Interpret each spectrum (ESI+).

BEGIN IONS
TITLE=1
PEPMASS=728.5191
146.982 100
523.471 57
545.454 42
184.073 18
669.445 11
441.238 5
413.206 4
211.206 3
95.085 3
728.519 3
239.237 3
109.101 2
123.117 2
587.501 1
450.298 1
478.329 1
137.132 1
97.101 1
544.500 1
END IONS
Mass differences fit C3H9N to 669.445. C38H76NNaO8P+; most likely C38H76NO8P as [M+Na]+. No structure assigned. Class: Glycerophospholipids. Eluted at 53.5 min.

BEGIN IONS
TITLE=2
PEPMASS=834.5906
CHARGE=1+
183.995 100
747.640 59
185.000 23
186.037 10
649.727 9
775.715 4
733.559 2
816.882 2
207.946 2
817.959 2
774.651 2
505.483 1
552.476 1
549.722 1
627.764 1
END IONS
Tentatively the lipid PC 40:7 (C48H82NO8P, [M+H]+). The selected precursor is its M+2 isotope peak. Eluted at 54.3 min.

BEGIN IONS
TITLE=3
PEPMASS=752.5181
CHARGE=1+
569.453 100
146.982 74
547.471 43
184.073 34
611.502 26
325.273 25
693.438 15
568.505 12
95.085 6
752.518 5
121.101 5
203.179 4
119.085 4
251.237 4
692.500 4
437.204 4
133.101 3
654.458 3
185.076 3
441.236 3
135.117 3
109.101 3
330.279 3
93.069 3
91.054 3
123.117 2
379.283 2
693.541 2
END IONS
Best ion formula, uncertain: C40H76NNaO8P+. Eluted at 53.2 min.

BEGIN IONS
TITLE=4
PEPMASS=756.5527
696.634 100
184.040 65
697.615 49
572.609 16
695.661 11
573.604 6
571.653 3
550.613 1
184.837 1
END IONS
Main product ions: 572.609 C40H78N+, 184.040 C11H6NO2+. Best ion formula, uncertain: C42H79NO8P+. Much of the strong signal is not assigned to this ion. Eluted at 54.5 min.

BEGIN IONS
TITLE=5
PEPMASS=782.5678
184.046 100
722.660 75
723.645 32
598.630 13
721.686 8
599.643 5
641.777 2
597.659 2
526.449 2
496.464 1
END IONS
Best ion formula, uncertain: C44H81NO8P+. Eluted at 56.0 min.

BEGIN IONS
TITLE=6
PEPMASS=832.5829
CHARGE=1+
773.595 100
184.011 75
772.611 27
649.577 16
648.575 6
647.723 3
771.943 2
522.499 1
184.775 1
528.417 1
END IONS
Best ion formula, uncertain: C48H83NO8P+. This scan alone may not settle the call. Eluted at 55.3 min.

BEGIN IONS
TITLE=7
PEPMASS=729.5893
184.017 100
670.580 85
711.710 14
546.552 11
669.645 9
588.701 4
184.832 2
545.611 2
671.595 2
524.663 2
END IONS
Best ion formula, uncertain: C41H82N2O6P+. This scan alone may not settle the call. Eluted at 53.4 min.

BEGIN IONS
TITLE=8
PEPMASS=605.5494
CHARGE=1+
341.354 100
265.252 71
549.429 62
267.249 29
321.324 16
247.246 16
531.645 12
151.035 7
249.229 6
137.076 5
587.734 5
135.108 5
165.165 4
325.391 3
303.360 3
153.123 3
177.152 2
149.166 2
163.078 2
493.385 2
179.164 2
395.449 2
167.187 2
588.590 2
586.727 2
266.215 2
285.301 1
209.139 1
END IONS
Best ion formula, uncertain: C39H73O4+. Eluted at 53.7 min.

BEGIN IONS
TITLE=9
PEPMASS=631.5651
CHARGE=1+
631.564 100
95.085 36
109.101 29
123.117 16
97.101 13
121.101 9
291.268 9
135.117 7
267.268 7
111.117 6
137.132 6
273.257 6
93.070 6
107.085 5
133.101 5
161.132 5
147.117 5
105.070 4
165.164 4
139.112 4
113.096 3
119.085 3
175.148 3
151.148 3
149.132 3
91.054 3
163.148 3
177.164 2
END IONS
C41H75O4+; most likely C41H76O5 as [M+H-H2O]+. No structure assigned. Eluted at 53.7 min.

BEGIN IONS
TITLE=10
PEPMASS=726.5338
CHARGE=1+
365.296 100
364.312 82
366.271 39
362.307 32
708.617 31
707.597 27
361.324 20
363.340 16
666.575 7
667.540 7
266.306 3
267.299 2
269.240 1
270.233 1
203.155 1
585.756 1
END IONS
Best ion formula, uncertain: C41H75NO7P+. The selected precursor is its M+2 isotope peak. Eluted at 56.2 min.

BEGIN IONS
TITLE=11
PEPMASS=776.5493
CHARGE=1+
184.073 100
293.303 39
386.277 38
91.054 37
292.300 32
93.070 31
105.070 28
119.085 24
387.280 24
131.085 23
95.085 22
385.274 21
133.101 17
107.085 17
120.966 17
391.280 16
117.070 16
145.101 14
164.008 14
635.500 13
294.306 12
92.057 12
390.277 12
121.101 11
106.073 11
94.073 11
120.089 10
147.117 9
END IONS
Best ion formula, uncertain: C45H77NO7P+. The selected precursor is its M+2 isotope peak. Eluted at 56.1 min.

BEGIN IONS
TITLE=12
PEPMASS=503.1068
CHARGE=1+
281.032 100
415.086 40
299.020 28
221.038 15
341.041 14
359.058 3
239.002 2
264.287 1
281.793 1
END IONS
Likely siloxane background ion. This scan alone may not settle the call. Eluted at 55.9 min.

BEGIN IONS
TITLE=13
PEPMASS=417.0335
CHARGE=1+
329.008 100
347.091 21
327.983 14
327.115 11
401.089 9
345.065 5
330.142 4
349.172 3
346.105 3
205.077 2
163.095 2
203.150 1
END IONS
Likely inorganic or metal-containing ion. This scan alone may not settle the call. Eluted at 56.0 min.

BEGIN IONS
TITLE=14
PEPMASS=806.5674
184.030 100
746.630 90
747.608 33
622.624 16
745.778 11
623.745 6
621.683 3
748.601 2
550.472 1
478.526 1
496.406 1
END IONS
Tentatively the lipid PC 38:6 (C46H80NO8P, [M+H]+). Eluted at 54.8 min.

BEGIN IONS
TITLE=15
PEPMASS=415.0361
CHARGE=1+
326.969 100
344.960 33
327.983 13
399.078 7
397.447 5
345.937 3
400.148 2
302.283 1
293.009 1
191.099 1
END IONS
Likely inorganic or metal-containing ion. This scan alone may not settle the call. Eluted at 55.9 min.

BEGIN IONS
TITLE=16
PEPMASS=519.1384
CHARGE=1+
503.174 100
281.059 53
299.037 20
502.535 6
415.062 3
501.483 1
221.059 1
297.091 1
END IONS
Likely siloxane background ion. This scan alone may not settle the call. Eluted at 56.0 min.

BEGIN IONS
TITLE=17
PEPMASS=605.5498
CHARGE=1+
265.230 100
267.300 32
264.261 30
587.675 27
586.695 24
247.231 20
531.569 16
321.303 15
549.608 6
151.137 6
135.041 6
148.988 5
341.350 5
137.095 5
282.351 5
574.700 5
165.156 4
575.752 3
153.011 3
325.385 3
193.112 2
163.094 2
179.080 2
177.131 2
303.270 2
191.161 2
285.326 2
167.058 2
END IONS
Composition C39H73O4+; not identified further. This scan alone may not settle the call. Eluted at 54.7 min.

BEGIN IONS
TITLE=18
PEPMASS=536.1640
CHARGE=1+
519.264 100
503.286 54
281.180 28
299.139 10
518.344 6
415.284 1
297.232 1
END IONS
Likely siloxane background ion. This scan alone may not settle the call. Eluted at 55.8 min.

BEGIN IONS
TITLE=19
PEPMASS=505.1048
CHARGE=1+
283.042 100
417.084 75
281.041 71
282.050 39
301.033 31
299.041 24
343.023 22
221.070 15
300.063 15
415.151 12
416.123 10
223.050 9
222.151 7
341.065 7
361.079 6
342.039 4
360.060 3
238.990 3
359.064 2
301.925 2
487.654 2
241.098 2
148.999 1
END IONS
Likely siloxane background ion. This scan alone may not settle the call. Eluted at 56.0 min.

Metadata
Sample origin: Homo sapiens
MS platform: LTQ Orbitrap Velos
Preparation in this study: MPLEx chloroform/methanol extraction of cells; lipid (organic) phase dried and analysed by LC-MS/MS on an LTQ Orbitrap Velos, HSS T3 column, positive mode.
Method: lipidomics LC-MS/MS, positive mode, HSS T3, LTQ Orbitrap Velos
Time: 48 h
Material: primary lung fibroblasts
Treatment: icMERS-CoV infection
Study: Primary human fibroblasts lipidome response to an icMERS coronavirus
Keywords: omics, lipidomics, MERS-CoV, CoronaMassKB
